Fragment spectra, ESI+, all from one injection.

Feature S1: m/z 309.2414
m/z=277.2157 RelativeIntensity=100 annotation=C18H29O2+ (loss of CH4O)
m/z=151.1117 RelativeIntensity=59 annotation=C10H15O+ (loss of C9H18O2)
m/z=93.0699 RelativeIntensity=33 annotation=C7H9+
m/z=81.0700 RelativeIntensity=32 annotation=C6H9+
m/z=67.0545 RelativeIntensity=32 annotation=C5H7+
m/z=95.0491 RelativeIntensity=27 annotation=C6H7O+
m/z=107.0855 RelativeIntensity=27 annotation=C8H11+
m/z=69.0702 RelativeIntensity=24 annotation=C5H9+
m/z=109.1012 RelativeIntensity=20 annotation=C8H13+
m/z=81.0336 RelativeIntensity=20 annotation=C5H5O+
m/z=133.1011 RelativeIntensity=20 annotation=C10H13+ (loss of C9H20O3)
m/z=125.0960 RelativeIntensity=20 annotation=C8H13O+ (loss of C11H20O2)
m/z=95.0855 RelativeIntensity=19 annotation=C7H11+
m/z=79.0544 RelativeIntensity=19 annotation=C6H7+
m/z=161.1325 RelativeIntensity=18 annotation=C12H17+ (loss of C7H16O3)
m/z=105.0699 RelativeIntensity=17 annotation=C8H9+
m/z=147.1168 RelativeIntensity=17 annotation=C11H15+ (loss of C8H18O3)
m/z=71.0858 RelativeIntensity=17 annotation=C5H11+
m/z=99.0804 RelativeIntensity=16 annotation=C6H11O+
m/z=121.1011 RelativeIntensity=15 annotation=C9H13+ (loss of C10H20O3)
m/z=135.1168 RelativeIntensity=13 annotation=C10H15+ (loss of C9H18O3)
m/z=165.1274 RelativeIntensity=12 annotation=C11H17O+ (loss of C8H16O2)
Likely the lipid FA 18:3;O methyl ester (C19H32O3, [M+H]+). Observed at 5.2 min.

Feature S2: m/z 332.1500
m/z=149.0597 RelativeIntensity=100 annotation=C9H9O2+ (loss of C9H13NO3)
m/z=105.0335 RelativeIntensity=9 annotation=C7H5O+
m/z=91.0542 RelativeIntensity=6 annotation=C7H7+
m/z=150.0632 RelativeIntensity=5
m/z=240.2684 RelativeIntensity=4
m/z=58.0655 RelativeIntensity=2
[M+NH4]+ of C18H18O5; probably Diethylene glycol dibenzoate, O=C(OCCOCCOC(=O)c1ccccc1)c1ccccc1 or a near isomer. Likely class: Benzene and substituted derivatives. Observed at 5.3 min.
Candidates for C18H18O5 [M+NH4]+, with the chance of each: Diethylene glycol dibenzoate, O=C(OCCOCCOC(=O)c1ccccc1)c1ccccc1 0.49; other 0.51

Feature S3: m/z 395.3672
m/z=395.3675 RelativeIntensity=100 annotation=C29H47+ (precursor)
m/z=81.0701 RelativeIntensity=67 annotation=C6H9+
m/z=159.1168 RelativeIntensity=58 annotation=C12H15+
m/z=145.1012 RelativeIntensity=55 annotation=C11H13+
m/z=133.1008 RelativeIntensity=48 annotation=C10H13+
m/z=147.1168 RelativeIntensity=43 annotation=C11H15+
m/z=89.0598 RelativeIntensity=37
m/z=95.0857 RelativeIntensity=34 annotation=C7H11+
m/z=71.0857 RelativeIntensity=34 annotation=C5H11+
m/z=87.0440 RelativeIntensity=32
m/z=57.0704 RelativeIntensity=29 annotation=C4H9+
m/z=69.0701 RelativeIntensity=23 annotation=C5H9+
m/z=195.1227 RelativeIntensity=23
m/z=97.1011 RelativeIntensity=23 annotation=C7H13+
m/z=85.1012 RelativeIntensity=20 annotation=C6H13+
m/z=107.0855 RelativeIntensity=20 annotation=C8H11+
m/z=109.1012 RelativeIntensity=20 annotation=C8H13+
m/z=83.0857 RelativeIntensity=19 annotation=C6H11+
m/z=133.0864 RelativeIntensity=18
m/z=161.1335 RelativeIntensity=17 annotation=C12H17+
m/z=131.0858 RelativeIntensity=16 annotation=C10H11+
m/z=173.1335 RelativeIntensity=16 annotation=C13H17+
Likely formula C29H50O2 ([M+H-2H2O]+, ion C29H47+). Observed at 5.3 min.

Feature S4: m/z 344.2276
m/z=89.0597 RelativeIntensity=100 annotation=C4H9O2+
m/z=133.0859 RelativeIntensity=70 annotation=C6H13O3+
m/z=163.0754 RelativeIntensity=39 annotation=C10H11O2+ (loss of C4H23NO6)
m/z=105.0335 RelativeIntensity=32 annotation=C7H5O+
m/z=327.2011 RelativeIntensity=30 annotation=C14H31O8+ (loss of NH3)
m/z=177.1122 RelativeIntensity=17 annotation=C8H17O4+ (loss of C6H17NO4)
m/z=164.0787 RelativeIntensity=12
m/z=106.0368 RelativeIntensity=6
m/z=87.0440 RelativeIntensity=6 annotation=C4H7O2+
m/z=239.1491 RelativeIntensity=3
[M+NH4]+ of C14H30O8; best candidate, uncertain: heptaethylene glycol, OCCOCCOCCOCCOCCOCCOCCO. Likely class: Organooxygen compounds. Observed at 5.2 min.
Candidates for C14H30O8 [M+NH4]+, with the chance of each: heptaethylene glycol, OCCOCCOCCOCCOCCOCCOCCO 0.61; other 0.39

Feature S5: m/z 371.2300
m/z=89.0597 RelativeIntensity=100 annotation=C4H9O2+
m/z=133.0859 RelativeIntensity=57 annotation=C6H13O3+
m/z=73.0287 RelativeIntensity=21 annotation=C3H5O2+
m/z=177.1121 RelativeIntensity=13 annotation=C8H17O4+ (loss of C8H18O5)
m/z=327.2010 RelativeIntensity=9 annotation=C14H31O8+ (loss of C2H4O)
m/z=87.0441 RelativeIntensity=7 annotation=C4H7O2+
m/z=331.2253 RelativeIntensity=4
[M+H]+ of C16H34O9; probably Octaethylene glycol, OCCOCCOCCOCCOCCOCCOCCOCCO or a near isomer. Observed at 5.2 min.
Candidates for C16H34O9 [M+H]+, with the chance of each: Octaethylene glycol, OCCOCCOCCOCCOCCOCCOCCOCCO 0.46; other 0.54

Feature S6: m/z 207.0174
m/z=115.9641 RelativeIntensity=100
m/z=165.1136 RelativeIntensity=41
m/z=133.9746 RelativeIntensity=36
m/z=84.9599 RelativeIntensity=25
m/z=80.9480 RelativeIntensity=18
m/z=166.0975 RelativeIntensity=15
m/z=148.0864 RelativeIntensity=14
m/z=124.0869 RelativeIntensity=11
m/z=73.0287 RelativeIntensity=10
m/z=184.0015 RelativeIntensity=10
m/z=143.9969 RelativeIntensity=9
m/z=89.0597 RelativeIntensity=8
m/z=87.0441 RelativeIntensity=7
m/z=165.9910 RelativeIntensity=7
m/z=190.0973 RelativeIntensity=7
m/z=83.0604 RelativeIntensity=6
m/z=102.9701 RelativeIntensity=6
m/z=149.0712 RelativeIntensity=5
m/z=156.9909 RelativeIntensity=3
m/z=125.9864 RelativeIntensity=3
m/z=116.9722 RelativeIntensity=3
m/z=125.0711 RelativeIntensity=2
Fragments with one fitting formula: 87.0441 C4H7O2+, 83.0604 C4H7N2+, 73.0287 C3H5O2+. Observed at 5.2 min.

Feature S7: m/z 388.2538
m/z=89.0597 RelativeIntensity=100 annotation=C4H9O2+ from *CCOCCO
m/z=133.0859 RelativeIntensity=65 annotation=C6H13O3+ from *CCOCCOCCO
m/z=371.2276 RelativeIntensity=19 annotation=C16H35O9+ (loss of NH3)
m/z=177.1122 RelativeIntensity=18 annotation=C8H17O4+ from *CCOCCOCCOCCO
m/z=87.0442 RelativeIntensity=7 annotation=C4H7O2+
m/z=80.9481 RelativeIntensity=3
m/z=90.0633 RelativeIntensity=3
m/z=97.1012 RelativeIntensity=3
Likely Octaethylene glycol, OCCOCCOCCOCCOCCOCCOCCOCCO (C16H34O9, [M+NH4]+). Likely class: Organooxygen compounds. Observed at 5.2 min.
Candidates for C16H34O9 [M+NH4]+, with the chance of each: Octaethylene glycol, OCCOCCOCCOCCOCCOCCOCCOCCO 0.90; other 0.10

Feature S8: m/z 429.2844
m/z=225.0758 RelativeIntensity=100 annotation=C11H13O5+
m/z=71.0494 RelativeIntensity=46 annotation=C4H7O+
m/z=179.0702 RelativeIntensity=32 annotation=C10H11O3+
m/z=197.0808 RelativeIntensity=29 annotation=C10H13O4+
m/z=151.0754 RelativeIntensity=26 annotation=C9H11O2+
m/z=125.0961 RelativeIntensity=24 annotation=C8H13O+
m/z=243.0863 RelativeIntensity=8 annotation=C11H15O6+ (loss of C12H26O)
m/z=207.0652 RelativeIntensity=8 annotation=C11H11O4+
m/z=253.1429 RelativeIntensity=7 annotation=C14H21O4+ (loss of C9H20O3)
m/z=226.0794 RelativeIntensity=6
m/z=281.1378 RelativeIntensity=5
m/z=57.0703 RelativeIntensity=4
m/z=135.0806 RelativeIntensity=4
m/z=87.0441 RelativeIntensity=3
m/z=107.0854 RelativeIntensity=3
m/z=125.0596 RelativeIntensity=3
m/z=207.1376 RelativeIntensity=3
m/z=95.0854 RelativeIntensity=3
m/z=299.1479 RelativeIntensity=3
m/z=127.0387 RelativeIntensity=3
m/z=80.9479 RelativeIntensity=2
m/z=235.1326 RelativeIntensity=2
Likely formula C23H40O7 ([M+H]+, ion C23H41O7+). Observed at 5.2 min.

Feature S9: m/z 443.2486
m/z=73.0286 RelativeIntensity=100 annotation=C3H5O2+
m/z=89.0597 RelativeIntensity=85 annotation=C4H9O2+
m/z=133.0859 RelativeIntensity=42 annotation=C6H13O3+
m/z=177.1116 RelativeIntensity=10 annotation=C8H17O4+
m/z=179.0702 RelativeIntensity=9 annotation=C10H11O3+
m/z=81.0700 RelativeIntensity=6 annotation=C6H9+
m/z=407.3313 RelativeIntensity=6
m/z=80.9481 RelativeIntensity=6
m/z=133.1014 RelativeIntensity=6 annotation=C10H13+
m/z=95.0854 RelativeIntensity=5 annotation=C7H11+
m/z=57.0703 RelativeIntensity=5 annotation=C4H9+
m/z=83.0857 RelativeIntensity=5 annotation=C6H11+
m/z=425.3420 RelativeIntensity=5
m/z=87.0442 RelativeIntensity=5 annotation=C4H7O2+
m/z=69.0702 RelativeIntensity=4 annotation=C5H9+
m/z=97.1013 RelativeIntensity=4 annotation=C7H13+
m/z=109.1017 RelativeIntensity=4
m/z=71.0857 RelativeIntensity=2
m/z=117.0548 RelativeIntensity=2
m/z=147.1165 RelativeIntensity=2
m/z=201.1271 RelativeIntensity=2
Likely formula C19H38O11 ([M+H]+, ion C19H39O11+). Observed at 5.3 min.
Candidates for C19H38O11 [M+H]+, with the chance of each: O=COCCOCCOCCOCCOCCOCCOCCOCCOCCO (in silico) 0.17; O=C(O)CCOCCOCCOCCOCCOCCOCCOCCOCCO 0.05; other 0.78

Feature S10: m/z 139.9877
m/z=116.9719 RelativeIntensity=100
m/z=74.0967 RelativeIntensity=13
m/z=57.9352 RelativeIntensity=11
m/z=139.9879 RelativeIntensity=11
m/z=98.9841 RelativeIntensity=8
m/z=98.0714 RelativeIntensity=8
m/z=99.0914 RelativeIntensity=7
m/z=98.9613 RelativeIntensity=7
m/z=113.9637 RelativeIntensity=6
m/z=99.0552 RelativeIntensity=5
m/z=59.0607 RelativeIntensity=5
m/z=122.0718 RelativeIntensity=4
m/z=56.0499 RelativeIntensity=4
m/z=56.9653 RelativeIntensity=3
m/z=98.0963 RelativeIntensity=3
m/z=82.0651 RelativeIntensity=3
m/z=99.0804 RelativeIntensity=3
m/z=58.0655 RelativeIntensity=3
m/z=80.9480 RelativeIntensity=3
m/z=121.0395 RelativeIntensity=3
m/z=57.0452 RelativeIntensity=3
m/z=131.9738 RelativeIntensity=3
Probably not a sample metabolite as such: nickel adduct ion, NiC4H6N2+. Observed at 5.3 min.

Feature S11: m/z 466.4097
m/z=89.0597 RelativeIntensity=100
m/z=133.0859 RelativeIntensity=62
m/z=239.1487 RelativeIntensity=29 annotation=C10H23O6+
m/z=57.0704 RelativeIntensity=23 annotation=C4H9+
m/z=71.0858 RelativeIntensity=21 annotation=C5H11+
m/z=177.1122 RelativeIntensity=14
m/z=85.1013 RelativeIntensity=13 annotation=C6H13+
m/z=421.3522 RelativeIntensity=11 annotation=C23H49O6+ (loss of C2H7N)
m/z=99.0440 RelativeIntensity=10 annotation=C5H7O2+
m/z=283.1762 RelativeIntensity=7
m/z=466.4124 RelativeIntensity=7 annotation=C25H56NO6+ (precursor)
m/z=90.0630 RelativeIntensity=7
m/z=134.0893 RelativeIntensity=4
m/z=447.3471 RelativeIntensity=3
m/z=107.0704 RelativeIntensity=3
m/z=151.0970 RelativeIntensity=3
[M+NH4]+ of C25H52O6; a weak lead is CCCCCCCCCCCCCCCOCCOCCOCCOCCOCCO or something close to it. Likely class: Organooxygen compounds. Observed at 5.1 min.
Candidates for C25H52O6 [M+NH4]+, with the chance of each: CCCCCCCCCCCCCCCOCCOCCOCCOCCOCCO 0.56; other 0.44

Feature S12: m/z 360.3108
m/z=137.0961 RelativeIntensity=100 annotation=C9H13O+
m/z=163.0754 RelativeIntensity=93
m/z=201.1484 RelativeIntensity=70 annotation=C11H21O3+ (loss of C9H21NO)
m/z=279.2313 RelativeIntensity=66 annotation=C18H31O2+ (loss of C2H11NO2)
m/z=57.0703 RelativeIntensity=53 annotation=C4H9+
m/z=169.1221 RelativeIntensity=50 annotation=C10H17O2+ (loss of C10H25NO2)
m/z=187.1328 RelativeIntensity=48 annotation=C10H19O3+ (loss of C10H23NO)
m/z=127.1117 RelativeIntensity=45 annotation=C8H15O+
m/z=109.1011 RelativeIntensity=44 annotation=C8H13+
m/z=95.0855 RelativeIntensity=42 annotation=C7H11+
m/z=105.0335 RelativeIntensity=39 annotation=C7H5O+
m/z=69.0702 RelativeIntensity=37 annotation=C5H9+
m/z=311.2574 RelativeIntensity=32 annotation=C19H35O3+ (loss of CH7NO)
m/z=119.0855 RelativeIntensity=30 annotation=C9H11+
m/z=123.0804 RelativeIntensity=20 annotation=C8H11O+
m/z=71.0494 RelativeIntensity=18 annotation=C4H7O+
m/z=111.1166 RelativeIntensity=16 annotation=C8H15+
m/z=67.0545 RelativeIntensity=14 annotation=C5H7+
m/z=135.1168 RelativeIntensity=14 annotation=C10H15+
m/z=155.1066 RelativeIntensity=14 annotation=C9H15O2+
m/z=97.1012 RelativeIntensity=13 annotation=C7H13+
m/z=81.0699 RelativeIntensity=12 annotation=C6H9+
Likely formula C20H38O4 ([M+NH4]+, ion C20H42NO4+). Observed at 5.3 min.

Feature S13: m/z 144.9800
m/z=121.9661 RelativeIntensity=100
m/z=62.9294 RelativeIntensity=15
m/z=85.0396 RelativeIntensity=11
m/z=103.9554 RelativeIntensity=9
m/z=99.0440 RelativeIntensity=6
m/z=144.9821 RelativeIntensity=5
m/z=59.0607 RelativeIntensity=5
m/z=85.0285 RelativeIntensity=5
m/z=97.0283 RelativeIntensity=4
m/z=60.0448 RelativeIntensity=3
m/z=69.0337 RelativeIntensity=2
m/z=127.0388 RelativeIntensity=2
Likely inorganic or metal-containing ion. This scan alone may not settle the call. Observed at 5.2 min.

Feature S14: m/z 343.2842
m/z=69.0702 RelativeIntensity=100 annotation=C5H9+
m/z=163.0753 RelativeIntensity=95
m/z=105.0335 RelativeIntensity=67 annotation=C7H5O+
m/z=95.0855 RelativeIntensity=59 annotation=C7H11+
m/z=89.0597 RelativeIntensity=54
m/z=111.1168 RelativeIntensity=42 annotation=C8H15+
m/z=123.0804 RelativeIntensity=37 annotation=C8H11O+
m/z=133.0859 RelativeIntensity=35
m/z=279.2312 RelativeIntensity=30 annotation=C18H31O2+ (loss of C2H8O2)
m/z=81.0700 RelativeIntensity=27 annotation=C6H9+
m/z=125.0961 RelativeIntensity=26 annotation=C8H13O+
m/z=187.1330 RelativeIntensity=23 annotation=C10H19O3+ (loss of C10H20O)
m/z=203.1278 RelativeIntensity=20 annotation=C10H19O4+ (loss of C10H20)
m/z=97.1012 RelativeIntensity=20 annotation=C7H13+
m/z=141.1273 RelativeIntensity=19 annotation=C9H17O+
m/z=143.1431 RelativeIntensity=18 annotation=C9H19O+
m/z=57.0703 RelativeIntensity=18 annotation=C4H9+
m/z=87.0441 RelativeIntensity=17 annotation=C4H7O2+
m/z=327.2007 RelativeIntensity=16
m/z=155.1065 RelativeIntensity=16 annotation=C9H15O2+ (loss of C11H24O2)
m/z=71.0858 RelativeIntensity=16 annotation=C5H11+
m/z=141.0909 RelativeIntensity=15 annotation=C8H13O2+
Tentative composition C20H39O4+. Observed at 5.3 min.

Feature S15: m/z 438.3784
m/z=89.0597 RelativeIntensity=100
m/z=133.0858 RelativeIntensity=67
m/z=239.1487 RelativeIntensity=53 annotation=C10H23O6+ (loss of C13H29N)
m/z=57.0703 RelativeIntensity=20 annotation=C4H9+
m/z=71.0858 RelativeIntensity=18 annotation=C5H11+
m/z=85.1012 RelativeIntensity=11 annotation=C6H13+
m/z=177.1120 RelativeIntensity=10
m/z=421.3521 RelativeIntensity=8 annotation=C23H49O6+ (loss of NH3)
m/z=151.0965 RelativeIntensity=6 annotation=C6H15O4+
m/z=195.1225 RelativeIntensity=5 annotation=C8H19O5+
m/z=107.0700 RelativeIntensity=2
Likely formula C23H48O6 ([M+NH4]+, ion C23H52NO6+). Likely class: Organooxygen compounds. Observed at 5.2 min.
Candidates for C23H48O6 [M+NH4]+, with the chance of each: 2-[2-[2-[2-(2-tridecoxyethoxy)ethoxy]ethoxy]ethoxy]ethanol, CCCCCCCCCCCCCOCCOCCOCCOCCOCCO 0.13; CCCCCCCCCCCC(C)OCCOCCOCCOCCOCCO (in silico) 0.08; CCCCCCCC(CCCCC)OCCOCCOCCOCCOCCO 0.03; other 0.76

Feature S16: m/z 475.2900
m/z=89.0597 RelativeIntensity=100 annotation=C4H9O2+
m/z=187.0237 RelativeIntensity=90 annotation=C7H7O6+
m/z=133.0859 RelativeIntensity=67 annotation=C6H13O3+
m/z=141.0182 RelativeIntensity=51 annotation=C6H5O4+
m/z=215.0184 RelativeIntensity=47 annotation=C8H7O7+
m/z=169.0131 RelativeIntensity=45 annotation=C7H5O5+
m/z=159.0288 RelativeIntensity=42 annotation=C6H7O5+
m/z=271.0810 RelativeIntensity=21
m/z=87.0440 RelativeIntensity=20 annotation=C4H7O2+
m/z=123.0073 RelativeIntensity=15
m/z=177.1115 RelativeIntensity=14 annotation=C8H17O4+
m/z=243.0869 RelativeIntensity=9 annotation=C11H15O6+
m/z=107.0853 RelativeIntensity=8 annotation=C8H11+
m/z=101.0597 RelativeIntensity=8 annotation=C5H9O2+
m/z=225.0752 RelativeIntensity=7 annotation=C11H13O5+
m/z=459.2818 RelativeIntensity=7
m/z=81.0701 RelativeIntensity=7 annotation=C6H9+
m/z=447.3481 RelativeIntensity=4
m/z=57.0703 RelativeIntensity=4 annotation=C4H9+
m/z=80.9480 RelativeIntensity=4
m/z=131.0700 RelativeIntensity=4 annotation=C6H11O3+
m/z=163.0758 RelativeIntensity=4
Tentative composition C24H43O9+. Observed at 5.1 min.
Candidates for C24H42O9 [M+H]+, with the chance of each: CC(C)(C)c1ccccc1OC(O)COCCOCCOCCOCCOCCOCCO 0.15; other 0.85

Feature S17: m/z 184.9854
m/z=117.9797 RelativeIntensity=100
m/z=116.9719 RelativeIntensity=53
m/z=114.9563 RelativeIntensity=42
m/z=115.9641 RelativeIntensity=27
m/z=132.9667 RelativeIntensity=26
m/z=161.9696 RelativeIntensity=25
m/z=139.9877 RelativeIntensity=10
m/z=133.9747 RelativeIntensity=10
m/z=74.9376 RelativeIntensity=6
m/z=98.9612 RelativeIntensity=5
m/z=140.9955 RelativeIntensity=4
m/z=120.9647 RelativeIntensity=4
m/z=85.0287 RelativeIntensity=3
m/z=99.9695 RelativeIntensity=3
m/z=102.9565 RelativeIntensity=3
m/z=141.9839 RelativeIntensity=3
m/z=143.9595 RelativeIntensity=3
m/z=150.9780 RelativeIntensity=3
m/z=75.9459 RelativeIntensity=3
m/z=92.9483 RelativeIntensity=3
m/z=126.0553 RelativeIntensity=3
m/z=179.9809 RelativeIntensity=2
Likely inorganic or metal-containing ion. Observed at 5.2 min.

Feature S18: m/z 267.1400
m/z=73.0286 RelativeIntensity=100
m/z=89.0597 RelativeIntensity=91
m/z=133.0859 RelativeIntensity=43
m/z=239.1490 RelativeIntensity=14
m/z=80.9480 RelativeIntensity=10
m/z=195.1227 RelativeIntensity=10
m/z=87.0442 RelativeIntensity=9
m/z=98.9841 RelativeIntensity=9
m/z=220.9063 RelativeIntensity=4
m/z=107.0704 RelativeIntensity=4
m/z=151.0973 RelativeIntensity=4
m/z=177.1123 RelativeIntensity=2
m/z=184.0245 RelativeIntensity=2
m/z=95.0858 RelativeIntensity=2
Fragments with one fitting formula: 89.0597 C4H9O2+, 87.0442 C4H7O2+, 73.0286 C3H5O2+. Often a marker: 89.0597 (polyethylene glycol unit); isomers are possible. Observed at 5.2 min.

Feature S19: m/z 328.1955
m/z=89.0597 RelativeIntensity=100 annotation=C4H9O2+ from *CCOCCO
m/z=133.0859 RelativeIntensity=57 annotation=C6H13O3+ from *CCOCCOCCO
m/z=73.0287 RelativeIntensity=38 annotation=C3H5O2+
m/z=283.1746 RelativeIntensity=29 annotation=C12H27O7+ (loss of CH3NO)
m/z=177.1121 RelativeIntensity=14 annotation=C8H17O4+ from *CCOCCOCCOCCO
m/z=90.0629 RelativeIntensity=5
m/z=80.9480 RelativeIntensity=5
m/z=311.1690 RelativeIntensity=4 annotation=C13H27O8+ (loss of NH3)
m/z=134.0892 RelativeIntensity=4
m/z=87.0443 RelativeIntensity=4
m/z=95.0858 RelativeIntensity=3
m/z=195.1234 RelativeIntensity=3
m/z=239.1496 RelativeIntensity=3
m/z=69.0704 RelativeIntensity=3
m/z=82.9453 RelativeIntensity=3
m/z=279.2330 RelativeIntensity=3
m/z=107.0707 RelativeIntensity=2
m/z=81.0703 RelativeIntensity=2
m/z=57.0705 RelativeIntensity=2
m/z=205.1067 RelativeIntensity=2
m/z=109.1014 RelativeIntensity=2
Likely O=COCCOCCOCCOCCOCCOCCO (C13H26O8, [M+NH4]+). Likely class: Carboxylic acids and derivatives. Observed at 5.3 min.
Candidates for C13H26O8 [M+NH4]+, with the chance of each: O=COCCOCCOCCOCCOCCOCCO 0.75; other 0.25

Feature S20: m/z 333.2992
m/z=89.0597 RelativeIntensity=100
m/z=151.0965 RelativeIntensity=45 annotation=C6H15O4+ (loss of C13H26)
m/z=57.0703 RelativeIntensity=29 annotation=C4H9+
m/z=71.0858 RelativeIntensity=27 annotation=C5H11+
m/z=85.1012 RelativeIntensity=16 annotation=C6H13+
m/z=133.0858 RelativeIntensity=14
m/z=107.0702 RelativeIntensity=5 annotation=C4H11O3+
m/z=149.0597 RelativeIntensity=2
[M+H]+ of C19H40O4; a weak lead is 2-[2-(2-tridecoxyethoxy)ethoxy]ethanol, CCCCCCCCCCCCCOCCOCCOCCO or something close to it. Likely class: Organooxygen compounds. Observed at 5.1 min.
Candidates for C19H40O4 [M+H]+, with the chance of each: 2-[2-(2-tridecoxyethoxy)ethoxy]ethanol, CCCCCCCCCCCCCOCCOCCOCCO 0.65; 2-[2-[2-(11-methyldodecoxy)ethoxy]ethoxy]ethanol, CC(C)CCCCCCCCCCOCCOCCOCCO 0.04; other 0.31

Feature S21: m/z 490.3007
m/z=113.0232 RelativeIntensity=100 annotation=C5H5O3+
m/z=315.1427 RelativeIntensity=31 annotation=C15H23O7+ (loss of C9H21NO2)
m/z=169.0859 RelativeIntensity=29 annotation=C9H13O3+
m/z=231.0132 RelativeIntensity=27 annotation=C8H7O8+
m/z=57.0703 RelativeIntensity=26 annotation=C4H9+
m/z=203.0183 RelativeIntensity=23 annotation=C7H7O7+
m/z=159.0288 RelativeIntensity=15 annotation=C6H7O5+
m/z=259.0811 RelativeIntensity=13 annotation=C11H15O7+
m/z=185.0080 RelativeIntensity=12 annotation=C7H5O6+
m/z=371.2053 RelativeIntensity=12 annotation=C19H31O7+ (loss of C5H13NO2)
m/z=287.0757 RelativeIntensity=11
m/z=166.9977 RelativeIntensity=11
m/z=69.0338 RelativeIntensity=9 annotation=C4H5O+
m/z=343.1381 RelativeIntensity=5
m/z=80.9480 RelativeIntensity=5
m/z=213.0761 RelativeIntensity=5 annotation=C10H13O5+
m/z=157.0133 RelativeIntensity=5 annotation=C6H5O5+
m/z=297.1337 RelativeIntensity=4
m/z=316.1474 RelativeIntensity=4
m/z=194.9925 RelativeIntensity=4
m/z=73.0287 RelativeIntensity=4
m/z=213.0031 RelativeIntensity=4
Likely formula C24H40O9 ([M+NH4]+, ion C24H44NO9+). Likely class: Carboxylic acids and derivatives. This scan alone may not settle the call. Observed at 5.3 min.

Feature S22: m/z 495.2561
m/z=495.2563 RelativeIntensity=100 annotation=C24H40NaO9+ (precursor)
m/z=439.1946 RelativeIntensity=18 annotation=C20H32NaO9+ (loss of C4H8)
m/z=89.0597 RelativeIntensity=6 annotation=C4H9O2+
m/z=80.9480 RelativeIntensity=4
m/z=383.1298 RelativeIntensity=2 annotation=C16H24NaO9+ (loss of C8H16)
m/z=437.2354 RelativeIntensity=2
m/z=95.0851 RelativeIntensity=2 annotation=C7H11+
m/z=59.0497 RelativeIntensity=2 annotation=C3H7O+
m/z=440.1987 RelativeIntensity=2
m/z=283.1745 RelativeIntensity=2 annotation=C12H27O7+
m/z=367.3574 RelativeIntensity=2
m/z=133.0860 RelativeIntensity=1 annotation=C6H13O3+
m/z=83.0855 RelativeIntensity=1 annotation=C6H11+
m/z=107.0856 RelativeIntensity=1 annotation=C8H11+
m/z=354.0757 RelativeIntensity=1
m/z=71.0856 RelativeIntensity=1 annotation=C5H11+
m/z=109.1016 RelativeIntensity=1 annotation=C8H13+
m/z=82.9450 RelativeIntensity=1
m/z=85.1011 RelativeIntensity=1 annotation=C6H13+
m/z=149.0471 RelativeIntensity=1
m/z=57.0703 RelativeIntensity=1 annotation=C4H9+
m/z=59.0156 RelativeIntensity=1
Likely formula C24H40O9 ([M+Na]+, ion C24H40NaO9+). Another ion of the same compound would help confirm this. Observed at 5.3 min.

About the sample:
Source given for the study: environmental samples
Acquired on: Q Exactive
Preparation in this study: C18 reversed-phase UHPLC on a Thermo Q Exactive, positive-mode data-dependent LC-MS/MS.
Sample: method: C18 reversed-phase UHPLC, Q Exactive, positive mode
Data set: EMP 500 Metabolomics
